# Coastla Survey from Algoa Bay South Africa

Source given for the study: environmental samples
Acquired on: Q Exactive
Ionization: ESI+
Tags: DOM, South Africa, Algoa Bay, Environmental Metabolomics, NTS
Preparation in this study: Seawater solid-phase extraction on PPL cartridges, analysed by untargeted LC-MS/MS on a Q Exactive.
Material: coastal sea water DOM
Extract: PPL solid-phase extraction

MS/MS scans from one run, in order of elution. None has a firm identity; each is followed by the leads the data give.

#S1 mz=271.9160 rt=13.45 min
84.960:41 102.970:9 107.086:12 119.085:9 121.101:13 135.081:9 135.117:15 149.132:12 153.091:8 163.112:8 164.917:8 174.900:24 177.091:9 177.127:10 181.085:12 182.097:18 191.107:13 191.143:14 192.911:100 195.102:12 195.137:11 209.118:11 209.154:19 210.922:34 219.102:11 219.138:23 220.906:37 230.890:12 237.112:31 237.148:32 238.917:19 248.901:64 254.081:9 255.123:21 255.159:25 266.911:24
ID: Reads as inorganic or metal-containing ion. A better scan would help confirm this. (p = 0.78)

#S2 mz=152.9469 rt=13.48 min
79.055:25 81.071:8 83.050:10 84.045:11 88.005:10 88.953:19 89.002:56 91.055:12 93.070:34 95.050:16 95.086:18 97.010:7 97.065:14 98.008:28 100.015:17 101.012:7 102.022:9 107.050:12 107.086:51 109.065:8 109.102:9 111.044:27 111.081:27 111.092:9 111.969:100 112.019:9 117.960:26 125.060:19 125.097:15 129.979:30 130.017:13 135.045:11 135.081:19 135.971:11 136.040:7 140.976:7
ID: No formula scored well. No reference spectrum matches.

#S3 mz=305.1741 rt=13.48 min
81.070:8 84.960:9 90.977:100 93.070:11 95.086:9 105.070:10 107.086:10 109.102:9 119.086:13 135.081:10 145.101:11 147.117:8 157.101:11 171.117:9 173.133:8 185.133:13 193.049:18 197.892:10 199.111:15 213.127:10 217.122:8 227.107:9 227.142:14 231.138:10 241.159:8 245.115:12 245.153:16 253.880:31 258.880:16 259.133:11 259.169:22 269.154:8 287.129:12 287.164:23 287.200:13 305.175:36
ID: Neutral losses: H2O to 287.164, CH2O2 to 259.169, C2H6O to 259.133, C2H4O2 to 245.153. Main product ions: 287.164 C18H23O3+, 259.169 C17H23O2+, 199.111 C14H15O+, 193.049 C10H9O4+. Ion formula C18H25O4+; adduct and structure open.

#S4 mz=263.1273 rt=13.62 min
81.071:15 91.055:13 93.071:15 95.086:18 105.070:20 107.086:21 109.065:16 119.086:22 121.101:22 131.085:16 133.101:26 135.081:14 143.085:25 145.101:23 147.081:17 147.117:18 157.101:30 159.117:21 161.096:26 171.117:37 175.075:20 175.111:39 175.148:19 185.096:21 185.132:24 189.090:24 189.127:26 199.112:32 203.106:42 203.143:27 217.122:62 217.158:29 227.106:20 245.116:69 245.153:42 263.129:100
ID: Neutral losses: H2O to 245.116, CH2O2 to 217.122, C2H4O2 to 203.106, CH2O2 + H2O to 199.112. Assigned ions: 217.122 C14H17O2+, 203.106 C13H15O2+, 175.111 C12H15O+, 171.117 C13H15+. Ion formula C15H19O4+; adduct and structure open. (p = 1.00)

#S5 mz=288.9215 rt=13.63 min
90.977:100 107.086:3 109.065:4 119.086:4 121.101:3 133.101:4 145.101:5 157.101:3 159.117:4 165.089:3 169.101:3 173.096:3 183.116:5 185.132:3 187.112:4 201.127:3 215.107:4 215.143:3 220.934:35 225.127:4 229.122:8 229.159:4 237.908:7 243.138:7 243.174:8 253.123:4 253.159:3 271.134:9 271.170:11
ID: Reads as inorganic or metal-containing ion. A better scan would help confirm this. (p = 0.78)

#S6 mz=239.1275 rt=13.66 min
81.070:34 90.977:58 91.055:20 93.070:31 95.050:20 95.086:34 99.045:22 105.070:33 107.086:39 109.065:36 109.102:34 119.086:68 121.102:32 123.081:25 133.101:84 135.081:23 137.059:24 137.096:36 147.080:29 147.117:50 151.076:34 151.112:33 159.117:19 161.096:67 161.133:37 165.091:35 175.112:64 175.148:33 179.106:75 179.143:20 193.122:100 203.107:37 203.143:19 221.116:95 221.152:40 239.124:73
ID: Neutral losses: H2O to 221.116, CH2O2 to 193.122, C2H4O2 to 179.106, CH2O2 + H2O to 175.112. Low-mass fragments fit 147.117 C11H15+, 133.101 C10H13+, 119.086 C9H11+. No formula scored well. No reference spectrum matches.

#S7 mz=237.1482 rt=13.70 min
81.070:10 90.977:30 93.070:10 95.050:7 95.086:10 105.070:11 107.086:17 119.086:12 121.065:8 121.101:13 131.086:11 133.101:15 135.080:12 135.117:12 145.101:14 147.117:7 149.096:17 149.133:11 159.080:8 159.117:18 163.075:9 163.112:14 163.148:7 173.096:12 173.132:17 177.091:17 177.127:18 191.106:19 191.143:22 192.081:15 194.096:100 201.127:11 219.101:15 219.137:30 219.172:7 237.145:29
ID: Neutral losses: H2O to 219.137, CH2O2 to 191.143, C2H6O to 191.106, C2H4O2 to 177.127. Fragment formulas: 219.137 C14H19O2+, 191.143 C13H19O+, 191.106 C12H15O2+, 177.127 C12H17O+, 159.117 C12H15+, 149.096 C10H13O+. Likely formula C14H20O3 ([M+H]+, ion C14H21O3+). (p = 0.78)

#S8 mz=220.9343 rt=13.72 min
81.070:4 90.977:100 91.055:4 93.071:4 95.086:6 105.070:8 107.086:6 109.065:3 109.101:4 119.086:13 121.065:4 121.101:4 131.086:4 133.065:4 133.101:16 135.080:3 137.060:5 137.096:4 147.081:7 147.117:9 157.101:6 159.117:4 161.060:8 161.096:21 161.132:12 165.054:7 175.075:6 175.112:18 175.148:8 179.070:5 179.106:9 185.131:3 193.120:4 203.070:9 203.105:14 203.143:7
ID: No formula scored well. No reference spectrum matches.
